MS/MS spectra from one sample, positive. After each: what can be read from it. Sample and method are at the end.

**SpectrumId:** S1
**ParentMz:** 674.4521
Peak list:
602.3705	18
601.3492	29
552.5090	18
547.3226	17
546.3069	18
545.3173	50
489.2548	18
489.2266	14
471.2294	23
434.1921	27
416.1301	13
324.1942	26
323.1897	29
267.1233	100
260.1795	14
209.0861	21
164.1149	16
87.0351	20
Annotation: Ion formula C39H64NO8+; adduct and structure open. A better scan would help confirm this. Confidence 0.91. It comes off at 7.4 min.
Peak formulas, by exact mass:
- 267.1233 C14H19O5+
- 324.1942 C21H26NO2+
- 546.3069 C30H44NO8+
- 547.3226 C31H47O8+
- 602.3705 C34H52NO8+

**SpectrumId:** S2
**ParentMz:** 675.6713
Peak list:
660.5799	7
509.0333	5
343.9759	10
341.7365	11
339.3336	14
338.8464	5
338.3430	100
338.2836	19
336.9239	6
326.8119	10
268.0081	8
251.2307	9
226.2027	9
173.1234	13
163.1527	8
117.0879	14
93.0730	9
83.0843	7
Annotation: Ion formula probably C44H87N2O2+. A better scan would help confirm this. Confidence 0.89. It comes off at 8.5 min.
Peak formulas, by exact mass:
- 83.0843 C6H11+
- 338.3430 C22H44NO+
- 339.3336 C21H43N2O+

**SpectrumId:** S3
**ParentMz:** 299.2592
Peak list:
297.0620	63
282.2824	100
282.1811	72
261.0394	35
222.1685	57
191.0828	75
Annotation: Ion formula probably C18H35O3+. A better scan would help confirm this. It comes off at 8.6 min.

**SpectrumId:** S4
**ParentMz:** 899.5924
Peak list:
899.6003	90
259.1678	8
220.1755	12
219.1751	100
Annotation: Ion formula probably C56H83O9+. Confidence 0.67. It comes off at 8.8 min.
Peak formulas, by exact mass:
- 219.1751 C15H23O+
- 259.1678 C17H23O2+
- 899.6003 C56H83O9+ precursor
Chance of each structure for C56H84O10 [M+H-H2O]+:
- CC(C)(C)c1cc(CCC(=O)OCC(CO)(COC(=O)CCc2cc(C(C)(C)C)c(O)c(C(C)(C)C)c2)COC(=O)CCc2cc(C(C)(C)C)c(O)c(C(C)(C)C)c2)cc(C(C)(C)C)c1O, p=0.32
- other, p=0.68

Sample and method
Sample origin: Staphylococcus gallinarum
Mass spectrometer: maXis
Setting: healthy human skin isolate
Medium: Tryptic Soy Broth
Material: bacterial culture supernatant extract
Extract: methanol
Data set: Staphylococcus healthy skin isolates
